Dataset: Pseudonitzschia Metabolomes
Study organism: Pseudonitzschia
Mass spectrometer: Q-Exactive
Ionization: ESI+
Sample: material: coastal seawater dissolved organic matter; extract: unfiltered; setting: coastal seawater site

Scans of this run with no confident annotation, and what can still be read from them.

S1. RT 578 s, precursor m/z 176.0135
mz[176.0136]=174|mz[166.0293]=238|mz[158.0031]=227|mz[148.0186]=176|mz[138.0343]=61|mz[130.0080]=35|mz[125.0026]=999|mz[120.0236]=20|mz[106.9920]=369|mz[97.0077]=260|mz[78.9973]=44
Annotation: Unassigned.

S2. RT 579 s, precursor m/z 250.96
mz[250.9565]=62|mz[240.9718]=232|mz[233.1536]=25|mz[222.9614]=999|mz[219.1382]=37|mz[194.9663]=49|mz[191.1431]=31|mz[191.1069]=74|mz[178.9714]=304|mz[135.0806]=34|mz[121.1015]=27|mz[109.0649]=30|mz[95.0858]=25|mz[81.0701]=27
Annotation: Reads as inorganic or metal-containing ion. Confidence 0.80.

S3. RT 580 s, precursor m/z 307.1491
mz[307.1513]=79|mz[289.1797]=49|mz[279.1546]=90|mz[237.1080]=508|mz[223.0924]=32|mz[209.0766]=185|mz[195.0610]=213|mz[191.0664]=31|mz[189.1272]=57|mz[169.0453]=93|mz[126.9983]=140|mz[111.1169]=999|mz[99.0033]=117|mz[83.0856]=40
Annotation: Small ions: 111.1169 C8H15+.

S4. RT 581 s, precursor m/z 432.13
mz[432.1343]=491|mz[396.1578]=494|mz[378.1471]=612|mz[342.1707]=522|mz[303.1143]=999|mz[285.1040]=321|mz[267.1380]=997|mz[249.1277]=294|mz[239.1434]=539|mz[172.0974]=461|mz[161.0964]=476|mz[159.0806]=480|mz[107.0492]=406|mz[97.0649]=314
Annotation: Small ions: 172.0974 C8H14NO3+, 107.0492 C7H7O+, 97.0649 C6H9O+.

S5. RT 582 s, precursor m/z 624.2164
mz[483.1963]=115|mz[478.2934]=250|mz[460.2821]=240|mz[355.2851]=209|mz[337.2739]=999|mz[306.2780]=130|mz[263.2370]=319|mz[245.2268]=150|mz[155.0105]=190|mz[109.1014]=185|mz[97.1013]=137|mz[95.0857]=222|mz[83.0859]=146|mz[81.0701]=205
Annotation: Small ions: 109.1014 C8H13+, 97.1013 C7H13+, 95.0857 C7H11+, 83.0859 C6H11+, 81.0701 C6H9+.

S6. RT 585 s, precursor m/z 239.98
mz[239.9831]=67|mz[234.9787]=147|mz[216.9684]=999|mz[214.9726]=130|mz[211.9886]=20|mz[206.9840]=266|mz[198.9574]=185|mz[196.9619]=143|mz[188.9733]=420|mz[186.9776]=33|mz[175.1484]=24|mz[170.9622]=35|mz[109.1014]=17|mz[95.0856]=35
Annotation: Reads as inorganic or metal-containing ion. Confidence 0.80.

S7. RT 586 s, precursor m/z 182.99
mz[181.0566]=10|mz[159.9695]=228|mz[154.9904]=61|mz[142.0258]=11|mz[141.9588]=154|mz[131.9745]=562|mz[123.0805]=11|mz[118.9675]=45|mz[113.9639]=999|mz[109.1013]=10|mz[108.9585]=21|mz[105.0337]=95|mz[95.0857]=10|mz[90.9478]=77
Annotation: Reads as inorganic or metal-containing ion. Confidence 0.80.

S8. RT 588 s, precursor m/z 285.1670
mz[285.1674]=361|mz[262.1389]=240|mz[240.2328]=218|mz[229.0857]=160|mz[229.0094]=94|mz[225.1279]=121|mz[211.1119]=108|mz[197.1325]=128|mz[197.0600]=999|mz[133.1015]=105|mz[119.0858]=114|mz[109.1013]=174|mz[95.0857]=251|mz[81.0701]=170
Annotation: Small ions: 133.1015 C10H13+, 119.0858 C9H11+, 109.1013 C8H13+, 95.0857 C7H11+, 81.0701 C6H9+.

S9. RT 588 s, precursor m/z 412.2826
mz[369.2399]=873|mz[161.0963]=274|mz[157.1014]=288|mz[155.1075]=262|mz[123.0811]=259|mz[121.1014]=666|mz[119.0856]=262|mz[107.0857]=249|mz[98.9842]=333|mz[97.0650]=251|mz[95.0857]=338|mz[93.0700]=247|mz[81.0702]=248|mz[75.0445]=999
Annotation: Small ions: 157.1014 C12H13+, 155.1075 C9H15O2+, 123.0811 C8H11O+, 121.1014 C9H13+, 119.0856 C9H11+, 107.0857 C8H11+, 97.0650 C6H9O+, 95.0857 C7H11+, 93.0700 C7H9+, 81.0702 C6H9+, 75.0445 C3H7O2+.

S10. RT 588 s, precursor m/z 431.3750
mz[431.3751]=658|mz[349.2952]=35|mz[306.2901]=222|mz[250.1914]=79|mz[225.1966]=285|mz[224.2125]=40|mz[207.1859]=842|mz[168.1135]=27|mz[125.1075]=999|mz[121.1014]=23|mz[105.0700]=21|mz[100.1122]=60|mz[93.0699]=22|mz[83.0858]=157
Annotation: Small ions: 125.1075 C7H13N2+, 100.1122 C6H14N+, 83.0858 C6H11+.

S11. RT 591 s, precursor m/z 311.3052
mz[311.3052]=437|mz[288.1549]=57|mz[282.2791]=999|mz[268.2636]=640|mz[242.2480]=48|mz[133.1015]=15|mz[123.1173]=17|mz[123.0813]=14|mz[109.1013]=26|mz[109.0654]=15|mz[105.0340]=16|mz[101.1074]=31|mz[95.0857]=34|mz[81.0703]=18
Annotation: Unknown.

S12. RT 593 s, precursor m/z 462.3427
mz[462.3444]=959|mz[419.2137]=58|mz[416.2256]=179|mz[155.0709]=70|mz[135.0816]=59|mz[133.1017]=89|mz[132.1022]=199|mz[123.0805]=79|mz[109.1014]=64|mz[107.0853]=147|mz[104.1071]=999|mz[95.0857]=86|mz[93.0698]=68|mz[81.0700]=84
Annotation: Small ions: 155.0709 C8H11O3+, 133.1017 C10H13+, 132.1022 C6H14NO2+, 123.0805 C8H11O+, 109.1014 C8H13+, 107.0853 C8H11+, 104.1071 C5H14NO+, 95.0857 C7H11+, 93.0698 C7H9+, 81.0700 C6H9+.

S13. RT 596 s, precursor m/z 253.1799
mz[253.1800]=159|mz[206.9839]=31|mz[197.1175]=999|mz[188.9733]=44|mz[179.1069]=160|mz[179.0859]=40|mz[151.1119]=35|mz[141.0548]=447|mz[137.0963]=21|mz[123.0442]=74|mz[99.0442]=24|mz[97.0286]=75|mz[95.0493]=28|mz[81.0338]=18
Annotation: Small ions: 141.0548 C7H9O3+, 123.0442 C7H7O2+, 97.0286 C5H5O2+.

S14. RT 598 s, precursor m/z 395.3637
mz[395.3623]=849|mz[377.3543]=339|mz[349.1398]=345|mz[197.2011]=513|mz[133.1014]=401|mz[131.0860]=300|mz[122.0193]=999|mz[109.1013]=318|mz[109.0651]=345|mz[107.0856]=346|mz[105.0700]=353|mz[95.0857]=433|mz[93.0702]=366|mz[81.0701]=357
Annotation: Small ions: 133.1014 C10H13+, 131.0860 C10H11+, 109.1013 C8H13+, 109.0651 C7H9O+, 107.0856 C8H11+, 105.0700 C8H9+, 95.0857 C7H11+, 93.0702 C7H9+, 81.0701 C6H9+.

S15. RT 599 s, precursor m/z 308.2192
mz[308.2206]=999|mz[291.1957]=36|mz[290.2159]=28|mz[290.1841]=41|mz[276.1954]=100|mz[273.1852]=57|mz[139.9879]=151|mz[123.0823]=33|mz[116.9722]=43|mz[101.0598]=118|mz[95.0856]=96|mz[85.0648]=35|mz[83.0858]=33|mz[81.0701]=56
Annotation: Small ions: 101.0598 C5H9O2+, 95.0856 C7H11+, 85.0648 C5H9O+, 83.0858 C6H11+, 81.0701 C6H9+.

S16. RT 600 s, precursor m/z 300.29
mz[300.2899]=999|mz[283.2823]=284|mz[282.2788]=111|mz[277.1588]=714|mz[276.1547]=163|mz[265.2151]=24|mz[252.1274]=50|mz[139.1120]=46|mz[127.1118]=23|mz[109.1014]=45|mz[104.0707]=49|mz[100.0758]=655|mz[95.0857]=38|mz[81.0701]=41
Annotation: Small ions: 104.0707 C4H10NO2+, 100.0758 C5H10NO+, 95.0857 C7H11+, 81.0701 C6H9+.

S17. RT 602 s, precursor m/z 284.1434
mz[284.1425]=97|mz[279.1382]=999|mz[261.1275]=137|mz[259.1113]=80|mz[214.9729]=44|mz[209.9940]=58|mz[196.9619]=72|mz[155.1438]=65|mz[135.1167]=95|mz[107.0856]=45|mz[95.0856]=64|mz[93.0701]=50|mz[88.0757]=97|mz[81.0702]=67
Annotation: Small ions: 155.1438 C10H19O+, 135.1167 C10H15+, 95.0856 C7H11+, 88.0757 C4H10NO+, 81.0702 C6H9+.

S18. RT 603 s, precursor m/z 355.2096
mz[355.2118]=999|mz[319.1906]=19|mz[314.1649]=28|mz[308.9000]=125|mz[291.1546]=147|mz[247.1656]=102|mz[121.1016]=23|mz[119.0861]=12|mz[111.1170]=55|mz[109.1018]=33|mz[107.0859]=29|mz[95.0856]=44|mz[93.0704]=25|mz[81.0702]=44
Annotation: Small ions: 121.1016 C9H13+, 119.0861 C9H11+, 111.1170 C8H15+, 109.1018 C8H13+, 107.0859 C8H11+, 95.0856 C7H11+, 93.0704 C7H9+, 81.0702 C6H9+.

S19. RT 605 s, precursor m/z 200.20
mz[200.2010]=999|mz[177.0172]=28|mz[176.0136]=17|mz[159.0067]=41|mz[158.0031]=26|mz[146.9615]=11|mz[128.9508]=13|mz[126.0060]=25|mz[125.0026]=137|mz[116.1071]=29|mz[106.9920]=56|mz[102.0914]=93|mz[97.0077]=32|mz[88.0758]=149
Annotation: Small ions: 116.1071 C6H14NO+, 102.0914 C5H12NO+, 88.0758 C4H10NO+.

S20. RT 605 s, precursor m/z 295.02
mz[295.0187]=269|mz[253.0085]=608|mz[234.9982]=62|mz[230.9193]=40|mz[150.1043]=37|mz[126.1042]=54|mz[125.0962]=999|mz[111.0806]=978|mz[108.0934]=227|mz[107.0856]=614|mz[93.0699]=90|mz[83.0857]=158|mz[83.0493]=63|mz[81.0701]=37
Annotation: Small ions: 111.0806 C7H11O+, 93.0699 C7H9+, 83.0857 C6H11+, 83.0493 C5H7O+.

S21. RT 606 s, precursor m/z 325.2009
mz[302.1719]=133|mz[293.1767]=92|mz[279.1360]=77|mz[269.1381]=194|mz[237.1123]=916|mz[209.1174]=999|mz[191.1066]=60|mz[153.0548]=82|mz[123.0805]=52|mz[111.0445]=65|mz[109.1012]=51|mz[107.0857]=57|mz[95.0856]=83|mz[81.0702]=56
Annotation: Small ions: 153.0548 C8H9O3+, 123.0805 C8H11O+, 111.0445 C6H7O2+, 109.1012 C8H13+, 107.0857 C8H11+, 95.0856 C7H11+, 81.0702 C6H9+.

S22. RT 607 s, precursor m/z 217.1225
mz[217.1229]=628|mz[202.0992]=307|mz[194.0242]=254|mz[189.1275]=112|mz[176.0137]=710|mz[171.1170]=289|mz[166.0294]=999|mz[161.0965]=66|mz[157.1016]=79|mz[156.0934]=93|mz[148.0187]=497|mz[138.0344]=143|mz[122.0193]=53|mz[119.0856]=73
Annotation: Small ions: 171.1170 C13H15+, 157.1016 C12H13+, 119.0856 C9H11+.

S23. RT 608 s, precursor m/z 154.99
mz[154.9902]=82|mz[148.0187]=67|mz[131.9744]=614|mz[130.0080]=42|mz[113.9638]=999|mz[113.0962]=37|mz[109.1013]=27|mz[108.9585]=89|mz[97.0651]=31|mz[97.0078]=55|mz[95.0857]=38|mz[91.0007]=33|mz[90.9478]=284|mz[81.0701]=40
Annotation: Probably not a sample metabolite as such: iron adduct ion, FeC4H7N2O+. Confidence 0.92.

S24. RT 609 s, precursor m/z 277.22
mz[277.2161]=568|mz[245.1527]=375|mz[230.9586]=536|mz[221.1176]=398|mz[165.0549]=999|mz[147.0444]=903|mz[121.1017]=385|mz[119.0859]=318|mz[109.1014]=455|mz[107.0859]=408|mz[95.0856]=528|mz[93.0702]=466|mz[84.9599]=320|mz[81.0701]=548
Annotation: Not annotated.

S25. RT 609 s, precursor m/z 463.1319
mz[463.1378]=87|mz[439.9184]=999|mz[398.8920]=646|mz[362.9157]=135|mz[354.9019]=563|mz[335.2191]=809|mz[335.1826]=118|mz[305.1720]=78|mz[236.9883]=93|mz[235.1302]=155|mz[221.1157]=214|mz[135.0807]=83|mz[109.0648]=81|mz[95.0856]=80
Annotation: Small ions: 135.0807 C9H11O+, 109.0648 C7H9O+, 95.0856 C7H11+.

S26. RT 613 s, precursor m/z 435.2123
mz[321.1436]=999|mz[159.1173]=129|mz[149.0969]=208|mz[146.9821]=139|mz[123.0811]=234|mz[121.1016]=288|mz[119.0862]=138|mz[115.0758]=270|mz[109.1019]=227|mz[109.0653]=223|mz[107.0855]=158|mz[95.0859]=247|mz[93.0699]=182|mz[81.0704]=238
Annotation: Small ions: 159.1173 C12H15+, 149.0969 C10H13O+, 123.0811 C8H11O+, 121.1016 C9H13+, 119.0862 C9H11+, 115.0758 C6H11O2+, 109.1019 C8H13+, 109.0653 C7H9O+, 107.0855 C8H11+, 95.0859 C7H11+, 93.0699 C7H9+, 81.0704 C6H9+.

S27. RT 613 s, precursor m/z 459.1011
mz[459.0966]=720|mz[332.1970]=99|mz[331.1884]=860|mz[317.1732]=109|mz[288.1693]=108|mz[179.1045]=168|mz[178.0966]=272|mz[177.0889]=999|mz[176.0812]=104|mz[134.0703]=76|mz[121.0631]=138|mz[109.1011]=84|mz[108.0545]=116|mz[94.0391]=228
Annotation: Small ions: 109.1011 C8H13+.

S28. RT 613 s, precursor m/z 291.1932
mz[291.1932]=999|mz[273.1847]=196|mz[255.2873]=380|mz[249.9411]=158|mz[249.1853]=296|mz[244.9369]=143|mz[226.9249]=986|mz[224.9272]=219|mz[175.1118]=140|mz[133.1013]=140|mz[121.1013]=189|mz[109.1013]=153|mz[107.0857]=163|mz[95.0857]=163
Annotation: Small ions: 121.1013 C9H13+, 109.1013 C8H13+, 107.0857 C8H11+, 95.0857 C7H11+.

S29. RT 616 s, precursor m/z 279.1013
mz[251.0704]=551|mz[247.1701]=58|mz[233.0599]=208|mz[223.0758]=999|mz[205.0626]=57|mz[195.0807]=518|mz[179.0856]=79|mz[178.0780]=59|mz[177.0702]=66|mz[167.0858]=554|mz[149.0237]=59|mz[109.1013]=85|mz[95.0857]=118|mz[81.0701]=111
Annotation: Small ions: 109.1013 C8H13+, 95.0857 C7H11+, 81.0701 C6H9+.
